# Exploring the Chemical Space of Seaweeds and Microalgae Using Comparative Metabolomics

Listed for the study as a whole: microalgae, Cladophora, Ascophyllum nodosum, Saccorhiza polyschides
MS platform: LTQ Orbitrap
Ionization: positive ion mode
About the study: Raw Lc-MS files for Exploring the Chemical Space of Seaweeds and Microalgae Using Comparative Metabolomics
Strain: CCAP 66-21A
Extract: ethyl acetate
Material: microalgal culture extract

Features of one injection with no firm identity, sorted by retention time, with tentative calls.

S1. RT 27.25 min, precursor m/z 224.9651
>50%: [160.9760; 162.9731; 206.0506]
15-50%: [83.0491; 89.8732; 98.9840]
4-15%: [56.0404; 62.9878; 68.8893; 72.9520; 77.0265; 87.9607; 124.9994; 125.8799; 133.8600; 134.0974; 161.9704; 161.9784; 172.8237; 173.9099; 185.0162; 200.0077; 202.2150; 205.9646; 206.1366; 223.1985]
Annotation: Likely inorganic or metal-containing ion. Confidence 0.65.

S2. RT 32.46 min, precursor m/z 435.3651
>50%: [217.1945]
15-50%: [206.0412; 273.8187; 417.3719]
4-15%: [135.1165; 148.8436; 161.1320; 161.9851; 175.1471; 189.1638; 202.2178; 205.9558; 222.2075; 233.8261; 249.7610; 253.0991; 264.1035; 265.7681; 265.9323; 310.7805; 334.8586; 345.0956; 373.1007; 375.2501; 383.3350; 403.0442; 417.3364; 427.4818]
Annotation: No confident formula. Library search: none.

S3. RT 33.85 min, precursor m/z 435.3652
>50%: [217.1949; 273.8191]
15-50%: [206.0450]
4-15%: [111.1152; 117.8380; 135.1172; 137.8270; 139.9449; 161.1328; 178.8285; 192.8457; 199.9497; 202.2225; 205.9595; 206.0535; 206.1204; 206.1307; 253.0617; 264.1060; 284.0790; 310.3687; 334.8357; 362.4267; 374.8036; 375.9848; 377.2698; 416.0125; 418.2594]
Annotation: No confident formula. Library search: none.

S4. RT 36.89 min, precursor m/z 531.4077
>50%: [345.2089 [C18H33O4S+]]
15-50%: [206.0520; 273.1881 [C15H29O2S+]; 273.8191; 291.1984 [C15H31O3S+]; 513.3972 [C30H57O4S+]]
4-15%: [202.2266; 284.0798; 473.3935]
<4%: [161.9641; 190.2319; 195.9859; 199.9560; 202.1737; 205.9663; 206.0608; 245.2278; 245.9769; 249.3154; 253.0692; 264.1046; 300.9399; 373.0781; 379.2034; 413.8866; 449.9068; 486.2246; 502.1977]
Annotation: [M+H]+ of C30H58O5S; a weak lead is CCCCCCCCCCCCOC(=O)CCSCCC(=O)OCCCCCCC(O)CCCCC or something close to it. Class: Carboxylic acids and derivatives. Confidence 0.57.

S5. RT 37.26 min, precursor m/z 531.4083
>50%: [345.2090 [C18H33O4S+]]
15-50%: [206.0529; 273.1881 [C15H29O2S+]; 273.8192; 291.1981 [C15H31O3S+]; 513.3971 [C30H57O4S+]]
4-15%: [274.1912; 284.0793; 346.2127; 473.3976; 514.4014]
<4%: [143.8391; 147.1463; 170.9667; 183.2319; 185.1900; 190.8532; 199.9380; 202.2247; 205.9669; 233.8386; 253.0455; 281.0225; 307.9045; 346.8845; 386.1082; 410.6996; 449.8566]
Annotation: [M+H]+ of C30H58O5S; a weak lead is CCCCCCCCCCCCOC(=O)CCSCCC(=O)OCCCCCCC(O)CCCCC or something close to it. Class: Carboxylic acids and derivatives. Confidence 0.57.
